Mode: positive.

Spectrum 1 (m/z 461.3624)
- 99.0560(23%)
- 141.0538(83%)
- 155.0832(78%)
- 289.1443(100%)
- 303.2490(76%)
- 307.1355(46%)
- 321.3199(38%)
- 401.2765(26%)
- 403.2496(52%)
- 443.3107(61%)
Tentative composition C29H49O4+. This scan alone may not settle the call. Much of the strong signal is not assigned to this ion. Retention time: 81.6 min.

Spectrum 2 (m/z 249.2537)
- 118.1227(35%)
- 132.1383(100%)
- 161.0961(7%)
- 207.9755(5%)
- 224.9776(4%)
Fragments with one fitting formula: 132.1383 C7H18NO+, 118.1227 C6H16NO+. Retention time: 81.7 min.

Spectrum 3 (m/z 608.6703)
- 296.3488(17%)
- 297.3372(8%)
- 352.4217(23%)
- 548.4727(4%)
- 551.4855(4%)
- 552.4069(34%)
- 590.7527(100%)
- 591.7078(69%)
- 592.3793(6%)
Likely inorganic or metal-containing ion. Retention time: 81.8 min.

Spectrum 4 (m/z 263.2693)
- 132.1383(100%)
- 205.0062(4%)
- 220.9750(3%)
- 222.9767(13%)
Tentative composition C14H35N2O2+. Retention time: 81.8 min.
Peak assignments: m/z 132.1383 C7H18NO+ loss of C7H17NO

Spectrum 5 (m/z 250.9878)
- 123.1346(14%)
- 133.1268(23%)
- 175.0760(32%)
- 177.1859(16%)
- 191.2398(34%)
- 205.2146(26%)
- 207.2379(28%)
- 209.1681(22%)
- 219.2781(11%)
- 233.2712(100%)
Likely inorganic or metal-containing ion. This scan alone may not settle the call. Retention time: 81.9 min.

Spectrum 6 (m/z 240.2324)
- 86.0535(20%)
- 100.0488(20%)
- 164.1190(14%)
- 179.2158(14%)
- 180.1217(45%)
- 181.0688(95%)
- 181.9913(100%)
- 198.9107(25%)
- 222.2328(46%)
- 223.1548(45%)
No annotation. Retention time: 82.1 min.

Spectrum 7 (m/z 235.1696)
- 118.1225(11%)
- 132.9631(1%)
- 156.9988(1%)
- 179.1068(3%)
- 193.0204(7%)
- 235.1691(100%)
Precursor loses C4H8 to 179.1068. Retention time: 82.1 min.

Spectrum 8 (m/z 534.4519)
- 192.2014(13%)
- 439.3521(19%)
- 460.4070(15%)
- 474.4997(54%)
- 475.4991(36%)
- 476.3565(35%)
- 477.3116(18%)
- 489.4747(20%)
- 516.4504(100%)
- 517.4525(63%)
Tentative composition C33H60NO4+. This scan alone may not settle the call. Retention time: 82.2 min.

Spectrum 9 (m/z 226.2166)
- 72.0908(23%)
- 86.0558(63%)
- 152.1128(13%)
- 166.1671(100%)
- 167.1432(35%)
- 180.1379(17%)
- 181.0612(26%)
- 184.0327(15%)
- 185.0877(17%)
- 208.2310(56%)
Tentative composition C14H28NO+. Much of the strong signal is not assigned to this ion. Retention time: 82.2 min.

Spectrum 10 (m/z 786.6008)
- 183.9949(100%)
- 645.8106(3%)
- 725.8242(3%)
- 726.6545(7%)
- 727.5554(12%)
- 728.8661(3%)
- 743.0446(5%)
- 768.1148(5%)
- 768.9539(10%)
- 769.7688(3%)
Tentative composition C44H85NO8P+. Class: Glycerophospholipids. Retention time: 82.2 min.

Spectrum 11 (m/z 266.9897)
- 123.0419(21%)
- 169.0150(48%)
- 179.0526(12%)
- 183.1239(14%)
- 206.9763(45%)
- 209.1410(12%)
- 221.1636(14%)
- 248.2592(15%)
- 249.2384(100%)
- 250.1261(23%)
Likely inorganic or metal-containing ion. This scan alone may not settle the call. Retention time: 82.3 min.

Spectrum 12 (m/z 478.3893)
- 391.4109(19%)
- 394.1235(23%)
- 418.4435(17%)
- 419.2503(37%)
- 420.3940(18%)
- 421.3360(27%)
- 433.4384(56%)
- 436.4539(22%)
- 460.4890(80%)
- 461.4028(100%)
Tentative composition C29H52NO4+. Much of the strong signal is not assigned to this ion. Retention time: 82.3 min.

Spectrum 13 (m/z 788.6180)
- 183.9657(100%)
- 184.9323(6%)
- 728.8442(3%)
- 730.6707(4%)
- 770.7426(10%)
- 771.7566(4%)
Tentative composition C44H87NO8P+. This scan alone may not settle the call. Retention time: 82.4 min.

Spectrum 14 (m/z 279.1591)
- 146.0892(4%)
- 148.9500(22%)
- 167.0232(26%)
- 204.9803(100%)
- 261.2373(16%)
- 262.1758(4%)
Composition C16H23O4+; not identified further. This scan alone may not settle the call. Much of the strong signal is not assigned to this ion. Retention time: 82.5 min.

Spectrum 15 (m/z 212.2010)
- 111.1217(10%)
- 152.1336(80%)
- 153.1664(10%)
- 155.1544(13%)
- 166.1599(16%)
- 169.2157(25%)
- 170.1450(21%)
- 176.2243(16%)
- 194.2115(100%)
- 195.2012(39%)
Tentative composition C13H26NO+. This scan alone may not settle the call. Much of the strong signal is not assigned to this ion. Retention time: 82.5 min.

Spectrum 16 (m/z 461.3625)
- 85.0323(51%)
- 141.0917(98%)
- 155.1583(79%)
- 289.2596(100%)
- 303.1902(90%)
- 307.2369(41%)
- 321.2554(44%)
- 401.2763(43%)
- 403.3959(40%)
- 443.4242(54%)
Composition C29H49O4+; not identified further. This scan alone may not settle the call. Much of the strong signal is not assigned to this ion. Retention time: 82.7 min.

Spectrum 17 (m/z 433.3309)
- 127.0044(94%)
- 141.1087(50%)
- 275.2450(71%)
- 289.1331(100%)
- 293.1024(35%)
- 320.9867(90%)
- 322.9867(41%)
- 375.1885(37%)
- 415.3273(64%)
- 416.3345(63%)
Tentative composition C27H45O4+. This scan alone may not settle the call. Much of the strong signal is not assigned to this ion. Retention time: 82.7 min.

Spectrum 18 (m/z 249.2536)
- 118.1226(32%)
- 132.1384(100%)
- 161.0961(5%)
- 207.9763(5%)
Fragments with one fitting formula: 132.1384 C7H18NO+, 118.1226 C6H16NO+. Retention time: 82.7 min.

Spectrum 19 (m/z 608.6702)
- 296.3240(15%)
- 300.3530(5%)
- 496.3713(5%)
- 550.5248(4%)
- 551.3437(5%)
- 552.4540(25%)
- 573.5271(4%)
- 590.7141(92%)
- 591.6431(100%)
Tentative composition C41H86NO+. This scan alone may not settle the call. Retention time: 82.8 min.

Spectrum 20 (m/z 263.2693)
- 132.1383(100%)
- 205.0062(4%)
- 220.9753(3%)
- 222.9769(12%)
Tentative composition C14H35N2O2+. Retention time: 82.9 min.
Peak assignments: m/z 132.1383 C7H18NO+ loss of C7H17NO

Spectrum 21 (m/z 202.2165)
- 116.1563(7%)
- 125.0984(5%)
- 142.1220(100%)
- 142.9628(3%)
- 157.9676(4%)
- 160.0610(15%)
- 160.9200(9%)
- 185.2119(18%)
Tentative composition C12H28NO+. Much of the strong signal is not assigned to this ion. Retention time: 82.9 min.

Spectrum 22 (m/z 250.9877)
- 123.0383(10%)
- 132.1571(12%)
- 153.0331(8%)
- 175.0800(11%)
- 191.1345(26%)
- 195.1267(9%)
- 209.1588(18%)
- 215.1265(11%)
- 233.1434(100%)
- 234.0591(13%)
Likely inorganic or metal-containing ion. This scan alone may not settle the call. Retention time: 83.0 min.

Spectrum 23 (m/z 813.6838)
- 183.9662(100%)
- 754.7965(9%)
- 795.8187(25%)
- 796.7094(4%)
Tentative composition C47H94N2O6P+. This scan alone may not settle the call. Retention time: 83.0 min.

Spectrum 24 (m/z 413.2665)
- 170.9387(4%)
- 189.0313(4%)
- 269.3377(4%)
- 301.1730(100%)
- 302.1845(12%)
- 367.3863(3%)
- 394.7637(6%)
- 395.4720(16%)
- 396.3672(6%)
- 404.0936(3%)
Tentative composition C24H38NaO4+. This scan alone may not settle the call. Retention time: 83.1 min.

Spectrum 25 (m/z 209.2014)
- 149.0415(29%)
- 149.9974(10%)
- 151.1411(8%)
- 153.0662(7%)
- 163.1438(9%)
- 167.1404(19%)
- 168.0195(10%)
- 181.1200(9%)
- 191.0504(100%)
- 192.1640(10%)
Composition C13H25N2+; not identified further. This scan alone may not settle the call. Much of the strong signal is not assigned to this ion. Retention time: 83.1 min.

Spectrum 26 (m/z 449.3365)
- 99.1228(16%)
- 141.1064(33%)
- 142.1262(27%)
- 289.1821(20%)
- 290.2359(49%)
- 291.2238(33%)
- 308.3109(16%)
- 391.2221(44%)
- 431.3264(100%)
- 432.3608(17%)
Tentative composition C26H45N2O4+. Much of the strong signal is not assigned to this ion. Retention time: 83.2 min.

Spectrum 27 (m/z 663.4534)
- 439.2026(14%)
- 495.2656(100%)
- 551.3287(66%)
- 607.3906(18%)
[M+H]+ of C42H63O4P, probably Tris(2,4-di-tert-butylphenyl)phosphate, CC(C)(C)c1ccc(OP(=O)(Oc2ccc(C(C)(C)C)cc2C(C)(C)C)Oc2ccc(C(C)(C)C)cc2C(C)(C)C)c(C(C)(C)C)c1. Retention time: 83.2 min.
Peak assignments: m/z 439.2026 C26H32O4P+; m/z 495.2656 C30H40O4P+ loss of C12H24; m/z 551.3287 C34H48O4P+ loss of C8H16; m/z 607.3906 C38H56O4P+ loss of C4H8
Chance of each structure for C42H63O4P [M+H]+: Tris(2,4-di-tert-butylphenyl)phosphate, CC(C)(C)c1ccc(OP(=O)(Oc2ccc(C(C)(C)C)cc2C(C)(C)C)Oc2ccc(C(C)(C)C)cc2C(C)(C)C)c(C(C)(C)C)c1: 0.80; tris(3,5-ditert-butylphenyl) phosphate, CC(C)(C)c1cc(OP(=O)(Oc2cc(C(C)(C)C)cc(C(C)(C)C)c2)Oc2cc(C(C)(C)C)cc(C(C)(C)C)c2)cc(C(C)(C)C)c1: 0.04; something else: 0.16

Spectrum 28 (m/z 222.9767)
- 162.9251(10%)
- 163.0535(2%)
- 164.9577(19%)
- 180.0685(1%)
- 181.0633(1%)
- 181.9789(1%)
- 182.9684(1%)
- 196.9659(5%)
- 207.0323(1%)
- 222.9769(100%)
Likely inorganic or metal-containing ion. Retention time: 83.2 min.

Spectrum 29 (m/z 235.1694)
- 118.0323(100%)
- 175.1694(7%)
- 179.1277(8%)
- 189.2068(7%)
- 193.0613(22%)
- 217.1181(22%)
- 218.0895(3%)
Tentative composition C15H23O2+. This scan alone may not settle the call. Much of the strong signal is not assigned to this ion. Retention time: 83.3 min.

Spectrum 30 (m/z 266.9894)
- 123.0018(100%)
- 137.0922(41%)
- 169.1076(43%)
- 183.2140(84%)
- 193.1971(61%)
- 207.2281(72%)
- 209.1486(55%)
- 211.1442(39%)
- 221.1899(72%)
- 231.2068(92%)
Likely inorganic or metal-containing ion. This scan alone may not settle the call. Retention time: 83.3 min.

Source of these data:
Source: Homo sapiens
Mass spectrometer: LTQ Orbitrap Velos
Run details: material: primary lung fibroblasts; treatment: icMERS-CoV infection; method: lipidomics LC-MS/MS, positive mode, HSS T3, LTQ Orbitrap Velos; time: 36 h
Project: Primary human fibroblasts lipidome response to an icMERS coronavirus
